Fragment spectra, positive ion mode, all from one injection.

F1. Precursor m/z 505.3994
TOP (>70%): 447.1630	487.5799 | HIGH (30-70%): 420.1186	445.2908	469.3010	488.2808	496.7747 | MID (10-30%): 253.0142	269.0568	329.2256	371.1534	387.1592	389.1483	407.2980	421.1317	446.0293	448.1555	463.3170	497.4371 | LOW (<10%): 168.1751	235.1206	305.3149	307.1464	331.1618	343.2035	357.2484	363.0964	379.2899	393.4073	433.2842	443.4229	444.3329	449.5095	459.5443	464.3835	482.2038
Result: Best ion formula, uncertain: C30H53N2O4+. This scan alone may not settle the call. Much of the strong signal is not assigned to this ion. Retention 30.8 min.

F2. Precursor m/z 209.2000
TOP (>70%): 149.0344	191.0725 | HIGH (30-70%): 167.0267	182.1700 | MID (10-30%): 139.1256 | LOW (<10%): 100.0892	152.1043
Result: Best ion formula, uncertain: C13H25N2+. This scan alone may not settle the call. Much of the strong signal is not assigned to this ion. Retention 30.8 min.

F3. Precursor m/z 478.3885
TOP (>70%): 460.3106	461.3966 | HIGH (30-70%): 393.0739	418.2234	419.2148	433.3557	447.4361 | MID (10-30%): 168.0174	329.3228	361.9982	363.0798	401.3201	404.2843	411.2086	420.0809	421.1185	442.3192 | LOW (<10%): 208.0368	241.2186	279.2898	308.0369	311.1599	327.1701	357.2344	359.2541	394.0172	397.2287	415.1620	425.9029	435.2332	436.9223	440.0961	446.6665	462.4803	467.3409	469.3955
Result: Best ion formula, uncertain: C29H52NO4+. This scan alone may not settle the call. Much of the strong signal is not assigned to this ion. Retention 30.9 min.

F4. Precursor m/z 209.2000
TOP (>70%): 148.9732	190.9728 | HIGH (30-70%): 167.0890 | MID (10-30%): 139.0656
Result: Best ion formula, uncertain: C13H25N2+. This scan alone may not settle the call. Much of the strong signal is not assigned to this ion. Retention 31.0 min.

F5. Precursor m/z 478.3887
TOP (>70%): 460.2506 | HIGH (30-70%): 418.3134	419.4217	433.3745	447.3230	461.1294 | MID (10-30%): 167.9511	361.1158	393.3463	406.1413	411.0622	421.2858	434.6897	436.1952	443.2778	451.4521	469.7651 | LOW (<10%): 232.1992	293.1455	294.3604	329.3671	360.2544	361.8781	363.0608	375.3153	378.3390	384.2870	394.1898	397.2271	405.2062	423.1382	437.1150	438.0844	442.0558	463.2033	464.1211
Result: Best ion formula, uncertain: C29H52NO4+. Much of the strong signal is not assigned to this ion. Retention 31.0 min.

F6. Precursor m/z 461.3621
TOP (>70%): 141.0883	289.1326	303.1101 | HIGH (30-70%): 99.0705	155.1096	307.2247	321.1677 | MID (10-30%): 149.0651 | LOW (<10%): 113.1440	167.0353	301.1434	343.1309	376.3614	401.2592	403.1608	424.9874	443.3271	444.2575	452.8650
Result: Best ion formula, uncertain: C29H49O4+. Another ion of the same compound would help confirm this. Much of the strong signal is not assigned to this ion. Retention 31.1 min.

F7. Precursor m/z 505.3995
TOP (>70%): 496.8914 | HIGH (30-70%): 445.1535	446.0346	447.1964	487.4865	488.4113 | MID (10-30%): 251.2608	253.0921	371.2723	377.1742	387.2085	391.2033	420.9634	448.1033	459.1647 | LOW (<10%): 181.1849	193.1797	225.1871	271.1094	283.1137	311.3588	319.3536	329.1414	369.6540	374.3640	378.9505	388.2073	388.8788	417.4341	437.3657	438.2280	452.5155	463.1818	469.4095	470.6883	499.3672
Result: Best ion formula, uncertain: C30H53N2O4+. This scan alone may not settle the call. Much of the strong signal is not assigned to this ion. Retention 31.2 min.

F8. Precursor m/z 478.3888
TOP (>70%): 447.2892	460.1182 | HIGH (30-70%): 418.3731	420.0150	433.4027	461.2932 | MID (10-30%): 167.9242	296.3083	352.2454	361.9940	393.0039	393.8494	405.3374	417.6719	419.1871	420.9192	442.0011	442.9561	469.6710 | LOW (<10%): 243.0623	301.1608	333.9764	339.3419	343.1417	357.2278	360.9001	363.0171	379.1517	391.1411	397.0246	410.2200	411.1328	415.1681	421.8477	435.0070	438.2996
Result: Best ion formula, uncertain: C29H52NO4+. This scan alone may not settle the call. Much of the strong signal is not assigned to this ion. Retention 31.2 min.

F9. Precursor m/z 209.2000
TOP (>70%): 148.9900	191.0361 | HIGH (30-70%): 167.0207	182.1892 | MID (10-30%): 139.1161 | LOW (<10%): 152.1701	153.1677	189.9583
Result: Best ion formula, uncertain: C13H25N2+. This scan alone may not settle the call. Much of the strong signal is not assigned to this ion. Retention 31.4 min.

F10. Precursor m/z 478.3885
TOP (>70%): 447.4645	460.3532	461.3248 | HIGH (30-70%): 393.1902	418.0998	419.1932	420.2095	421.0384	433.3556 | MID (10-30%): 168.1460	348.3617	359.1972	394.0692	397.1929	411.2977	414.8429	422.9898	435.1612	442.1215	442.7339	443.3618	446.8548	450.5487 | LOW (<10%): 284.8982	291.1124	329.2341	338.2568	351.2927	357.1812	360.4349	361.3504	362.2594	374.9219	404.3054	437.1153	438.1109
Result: Best ion formula, uncertain: C29H52NO4+. Much of the strong signal is not assigned to this ion. Retention 31.4 min.

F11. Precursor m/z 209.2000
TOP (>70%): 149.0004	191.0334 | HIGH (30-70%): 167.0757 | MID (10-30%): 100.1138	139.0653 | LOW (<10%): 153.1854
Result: Best ion formula, uncertain: C13H25N2+. This scan alone may not settle the call. Much of the strong signal is not assigned to this ion. Retention 31.5 min.

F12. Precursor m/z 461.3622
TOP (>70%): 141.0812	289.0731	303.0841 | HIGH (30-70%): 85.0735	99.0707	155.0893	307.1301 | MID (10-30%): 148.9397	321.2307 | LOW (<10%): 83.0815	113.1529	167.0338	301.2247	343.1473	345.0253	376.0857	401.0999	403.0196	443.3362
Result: Best ion formula, uncertain: C29H49O4+. Another ion of the same compound would help confirm this. Much of the strong signal is not assigned to this ion. Retention 31.7 min.

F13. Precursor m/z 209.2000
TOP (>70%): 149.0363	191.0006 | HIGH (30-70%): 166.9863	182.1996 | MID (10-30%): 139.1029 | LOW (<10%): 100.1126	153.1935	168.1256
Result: Best ion formula, uncertain: C13H25N2+. This scan alone may not settle the call. Much of the strong signal is not assigned to this ion. Retention 31.7 min.

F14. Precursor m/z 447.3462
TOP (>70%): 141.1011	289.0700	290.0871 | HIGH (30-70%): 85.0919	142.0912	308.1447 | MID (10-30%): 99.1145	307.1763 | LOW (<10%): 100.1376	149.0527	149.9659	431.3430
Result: Best ion formula, uncertain: C28H47O4+. This scan alone may not settle the call. Much of the strong signal is not assigned to this ion. Retention 31.8 min.

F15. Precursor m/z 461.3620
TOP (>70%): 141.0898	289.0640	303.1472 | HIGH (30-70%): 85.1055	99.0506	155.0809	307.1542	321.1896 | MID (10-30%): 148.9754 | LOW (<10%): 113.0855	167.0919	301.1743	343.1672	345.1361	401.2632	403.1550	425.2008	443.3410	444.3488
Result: Best ion formula, uncertain: C29H49O4+. Another ion of the same compound would help confirm this. Much of the strong signal is not assigned to this ion. Retention 31.8 min.

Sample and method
Organism: Homo sapiens
Acquired on: LTQ Velos ETD
Material: cerebrospinal fluid
Method: lipidomics LC-MS/MS positive mode
Clinical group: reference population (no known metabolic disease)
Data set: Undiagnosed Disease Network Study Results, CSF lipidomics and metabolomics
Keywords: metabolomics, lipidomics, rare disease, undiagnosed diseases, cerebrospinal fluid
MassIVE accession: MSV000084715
